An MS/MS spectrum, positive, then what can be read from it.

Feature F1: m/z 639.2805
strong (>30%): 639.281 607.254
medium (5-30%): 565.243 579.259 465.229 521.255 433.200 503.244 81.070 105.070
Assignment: Tentative composition C36H39N4O7+. (p = 0.59). CE 27.5.
Peak formulas, by exact mass: 639.281 C36H39N4O7+ (precursor) | 607.254 C35H35N4O6+ (loss of CH4O) | 579.259 C34H35N4O5+ (loss of C2H4O2) | 565.243 C33H33N4O5+ (loss of C3H6O2) | 105.070 C8H9+ | 81.070 C6H9+

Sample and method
Source given for the study: Catalpa ovata
Acquired on: Q Exactive
Title: Reference metabolome of Catalpa ovata, several tissues, redundant spectra removed
